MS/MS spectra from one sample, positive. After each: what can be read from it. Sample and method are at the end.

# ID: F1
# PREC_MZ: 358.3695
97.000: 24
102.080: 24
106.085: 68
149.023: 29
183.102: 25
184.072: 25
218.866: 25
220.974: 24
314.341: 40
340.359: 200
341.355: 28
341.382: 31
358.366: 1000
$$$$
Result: Mass differences fit H2O to 340.359. Peaks explained: 340.359 C22H46NO+, 314.341 C20H44NO+, 106.085 C4H12NO2+. Tentative composition C22H48NO2+. Estimated probability 0.56. Retention 6.1 min.

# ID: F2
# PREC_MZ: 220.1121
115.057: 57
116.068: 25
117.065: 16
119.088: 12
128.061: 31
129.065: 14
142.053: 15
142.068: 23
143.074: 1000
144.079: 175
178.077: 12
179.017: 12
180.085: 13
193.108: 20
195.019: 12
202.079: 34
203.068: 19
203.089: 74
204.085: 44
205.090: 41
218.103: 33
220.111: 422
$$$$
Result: Tentative composition C16H14N+. This ion alone may not settle the call. Estimated probability 0.68. Retention 6.0 min.

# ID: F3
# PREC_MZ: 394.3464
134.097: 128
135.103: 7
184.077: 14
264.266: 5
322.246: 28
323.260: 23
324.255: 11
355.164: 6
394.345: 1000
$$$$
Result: Tentatively DODPA, CC(C)(C)CC(C)(C)c1ccc(Nc2ccc(C(C)(C)CC(C)(C)C)cc2)cc1 (C28H43N, [M+H]+). Class: Benzene and substituted derivatives. Estimated probability 0.69. Retention 8.7 min.
Possible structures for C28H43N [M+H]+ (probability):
  DODPA, CC(C)(C)CC(C)(C)c1ccc(Nc2ccc(C(C)(C)CC(C)(C)C)cc2)cc1, p=69%
  CCCCCC(C)(C)c1ccc(Nc2ccc(C(C)(C)CCCCC)cc2)cc1, p=12%
  CCC(C)(C)C(C)(C)c1ccc(Nc2ccc(C(C)(C)C(C)(C)CC)cc2)cc1, p=4%
  none of these, p=15%

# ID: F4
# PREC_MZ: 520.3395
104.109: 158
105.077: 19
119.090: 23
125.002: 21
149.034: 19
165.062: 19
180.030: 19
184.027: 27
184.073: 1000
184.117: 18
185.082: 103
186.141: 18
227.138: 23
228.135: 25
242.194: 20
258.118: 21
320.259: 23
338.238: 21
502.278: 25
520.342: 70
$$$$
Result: Assigned ions: 184.073 C5H15NO4P+, 104.109 C5H14NO+. Ion C26H51NO7P+, likely [M+H]+ of C26H50NO7P; structure open. Class: Glycerophospholipids. Estimated probability 0.95. Retention 5.7 min.

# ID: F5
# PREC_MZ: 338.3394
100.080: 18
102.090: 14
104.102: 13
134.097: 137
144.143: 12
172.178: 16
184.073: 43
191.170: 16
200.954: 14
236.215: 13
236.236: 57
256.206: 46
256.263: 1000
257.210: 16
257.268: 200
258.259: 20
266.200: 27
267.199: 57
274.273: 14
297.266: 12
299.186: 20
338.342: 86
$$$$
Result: Ion C22H44NO+, likely [M+H]+ of C22H43NO; structure open. Class: Fatty Acyls. This scan alone may not settle the call. Estimated probability 0.84. Retention 8.1 min.

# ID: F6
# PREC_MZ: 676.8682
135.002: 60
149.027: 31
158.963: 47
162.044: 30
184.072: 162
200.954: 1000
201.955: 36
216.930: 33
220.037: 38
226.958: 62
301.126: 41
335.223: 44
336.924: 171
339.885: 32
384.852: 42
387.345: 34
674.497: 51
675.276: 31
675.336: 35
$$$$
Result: Reads as inorganic or metal-containing ion. Estimated probability 0.80. Retention 8.7 min.

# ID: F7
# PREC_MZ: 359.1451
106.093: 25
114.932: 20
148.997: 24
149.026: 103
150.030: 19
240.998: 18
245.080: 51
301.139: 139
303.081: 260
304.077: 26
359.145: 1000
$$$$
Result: Mass differences fit C4H8 to 303.081. Tentative formulas, best first: C15H23N2O8+, score 0.17. Retention 6.3 min.

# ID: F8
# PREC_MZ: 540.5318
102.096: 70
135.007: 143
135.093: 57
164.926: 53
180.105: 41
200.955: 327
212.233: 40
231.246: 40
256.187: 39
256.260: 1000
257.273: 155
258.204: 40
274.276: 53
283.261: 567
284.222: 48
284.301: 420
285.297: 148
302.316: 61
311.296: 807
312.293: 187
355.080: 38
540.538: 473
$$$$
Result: Tentative composition C34H70NO3+. This scan alone may not settle the call. Retention 7.9 min.

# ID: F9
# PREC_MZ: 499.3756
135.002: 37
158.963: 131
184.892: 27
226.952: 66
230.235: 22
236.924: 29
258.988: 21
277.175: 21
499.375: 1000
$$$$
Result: Tentative composition C30H52NaO4+. This ion alone may not settle the call. Retention 8.2 min.

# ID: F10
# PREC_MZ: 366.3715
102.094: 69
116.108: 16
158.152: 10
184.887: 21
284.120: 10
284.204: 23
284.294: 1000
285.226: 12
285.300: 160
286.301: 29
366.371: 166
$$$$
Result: [M+H]+ of C24H47NO; probably N-cyclohexyloctadecanamide, CCCCCCCCCCCCCCCCCC(=O)NC1CCCCC1 or a near isomer. Class: Fatty Acyls. Estimated probability 0.77. Retention 8.6 min.
Possible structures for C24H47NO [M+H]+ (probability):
  N-cyclohexyloctadecanamide, CCCCCCCCCCCCCCCCCC(=O)NC1CCCCC1, p=77%
  none of these, p=23%

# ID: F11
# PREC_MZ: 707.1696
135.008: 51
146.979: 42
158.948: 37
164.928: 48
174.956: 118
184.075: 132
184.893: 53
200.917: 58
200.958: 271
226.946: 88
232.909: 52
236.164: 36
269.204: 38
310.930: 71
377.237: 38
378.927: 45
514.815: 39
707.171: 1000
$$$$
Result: Reads as siloxane background ion. This scan alone may not settle the call. Estimated probability 0.92. Retention 8.6 min.

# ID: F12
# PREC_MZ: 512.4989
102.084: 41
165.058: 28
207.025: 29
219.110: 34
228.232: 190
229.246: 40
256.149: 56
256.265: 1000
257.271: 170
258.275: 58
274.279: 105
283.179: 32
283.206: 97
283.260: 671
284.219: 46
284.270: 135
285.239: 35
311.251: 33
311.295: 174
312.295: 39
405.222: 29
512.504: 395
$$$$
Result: The ion is C32H66NO3+. This scan alone may not settle the call. Estimated probability 0.95. Retention 7.6 min.

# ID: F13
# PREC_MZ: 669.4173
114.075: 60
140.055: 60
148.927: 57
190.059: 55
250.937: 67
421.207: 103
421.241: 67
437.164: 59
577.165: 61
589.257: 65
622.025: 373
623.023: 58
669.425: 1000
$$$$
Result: The ion is C34H62NaO11+. This ion alone may not settle the call. Retention 6.2 min.

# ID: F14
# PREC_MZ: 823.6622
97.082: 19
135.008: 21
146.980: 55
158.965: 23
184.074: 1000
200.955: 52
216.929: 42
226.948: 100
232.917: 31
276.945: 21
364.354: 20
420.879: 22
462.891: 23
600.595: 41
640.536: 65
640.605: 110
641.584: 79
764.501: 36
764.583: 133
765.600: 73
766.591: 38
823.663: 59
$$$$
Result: A weak lead: SM 43:4;O2, C48H91N2O6P, [M+H]+. This scan alone may not settle the call. Estimated probability 0.65. Retention 8.5 min.

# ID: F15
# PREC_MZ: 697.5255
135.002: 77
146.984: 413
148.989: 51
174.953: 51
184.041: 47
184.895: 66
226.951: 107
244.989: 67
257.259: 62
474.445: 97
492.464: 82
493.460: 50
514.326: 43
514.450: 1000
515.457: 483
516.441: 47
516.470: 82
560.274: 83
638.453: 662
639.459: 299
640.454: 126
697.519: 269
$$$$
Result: Mass differences fit C3H9N to 638.453. Likely the lipid SM 32:1;O2 (C37H75N2O6P, [M+Na]+). This scan alone may not settle the call. Estimated probability 0.84. Retention 7.9 min.

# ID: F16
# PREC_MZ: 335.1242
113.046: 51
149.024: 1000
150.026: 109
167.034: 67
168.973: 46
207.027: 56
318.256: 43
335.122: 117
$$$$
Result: Ion C19H20NaO4+, likely [M+Na]+ of C19H20O4; structure open. This ion alone may not settle the call. Estimated probability 0.85. Retention 6.3 min.

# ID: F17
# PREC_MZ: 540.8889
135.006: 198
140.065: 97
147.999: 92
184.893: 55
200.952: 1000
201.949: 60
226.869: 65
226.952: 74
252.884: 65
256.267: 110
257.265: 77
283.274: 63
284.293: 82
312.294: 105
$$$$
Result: Reads as inorganic or metal-containing ion. Estimated probability 0.80. Retention 8.6 min.

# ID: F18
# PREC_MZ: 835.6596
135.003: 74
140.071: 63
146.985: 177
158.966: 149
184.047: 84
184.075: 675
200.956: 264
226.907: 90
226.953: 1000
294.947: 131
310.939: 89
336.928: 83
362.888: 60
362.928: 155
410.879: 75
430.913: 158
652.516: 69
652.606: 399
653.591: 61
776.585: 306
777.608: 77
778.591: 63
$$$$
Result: Mass differences fit C3H9N to 776.585. The ion is C47H93N2NaO6P+. This scan alone may not settle the call. Retention 8.9 min.

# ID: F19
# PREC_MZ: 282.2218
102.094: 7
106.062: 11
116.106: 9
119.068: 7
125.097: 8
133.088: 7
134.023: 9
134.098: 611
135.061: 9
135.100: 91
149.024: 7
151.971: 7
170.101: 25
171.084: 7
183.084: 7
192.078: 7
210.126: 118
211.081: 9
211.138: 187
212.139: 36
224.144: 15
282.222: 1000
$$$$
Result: Ion C20H28N+, likely [M+H]+ of C20H27N; structure open. Class: Benzene and substituted derivatives. This scan alone may not settle the call. Estimated probability 0.89. Retention 7.4 min.
Possible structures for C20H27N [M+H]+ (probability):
  N-phenyl-4-(2,4,4-trimethylpentan-2-yl)aniline, CC(C)(C)CC(C)(C)c1ccc(Nc2ccccc2)cc1, p=26%
  DBDPA, CC(C)(C)c1ccc(Nc2ccc(C(C)(C)C)cc2)cc1, p=3%
  none of these, p=71%

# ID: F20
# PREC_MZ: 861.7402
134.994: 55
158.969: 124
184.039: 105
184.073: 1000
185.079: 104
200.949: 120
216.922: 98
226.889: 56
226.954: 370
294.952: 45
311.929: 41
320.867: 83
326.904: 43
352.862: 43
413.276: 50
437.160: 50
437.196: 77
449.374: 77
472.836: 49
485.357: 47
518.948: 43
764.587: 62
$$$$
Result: Tentative composition C49H102N2O7P+. Estimated probability 0.59. Retention 8.8 min.

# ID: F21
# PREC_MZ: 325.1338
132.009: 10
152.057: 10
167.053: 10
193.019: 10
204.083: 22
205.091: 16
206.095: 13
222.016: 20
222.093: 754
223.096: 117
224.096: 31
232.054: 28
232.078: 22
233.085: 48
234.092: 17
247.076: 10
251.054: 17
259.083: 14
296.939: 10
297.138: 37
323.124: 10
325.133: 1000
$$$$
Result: Ion C22H17N2O+, likely [M+H]+ of C22H16N2O; structure open. Estimated probability 0.85. Retention 5.4 min.
Possible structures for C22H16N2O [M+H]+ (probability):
  O=C1C(=Nc2ccccc2)C=C(Nc2ccccc2)c2ccccc21, p=15%
  none of these, p=85%

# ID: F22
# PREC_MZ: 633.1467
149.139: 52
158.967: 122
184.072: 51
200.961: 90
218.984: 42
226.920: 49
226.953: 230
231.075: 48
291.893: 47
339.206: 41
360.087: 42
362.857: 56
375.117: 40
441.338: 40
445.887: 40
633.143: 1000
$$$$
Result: Reads as siloxane background ion. This scan alone may not settle the call. Estimated probability 0.93. Retention 8.1 min.

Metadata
Source given for the study: animalia
Acquired on: maXis
Preparation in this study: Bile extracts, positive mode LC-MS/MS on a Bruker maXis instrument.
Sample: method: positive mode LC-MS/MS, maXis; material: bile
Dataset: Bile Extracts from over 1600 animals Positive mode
Tags: Bile Acids, Animals, Bile Salts
Accession: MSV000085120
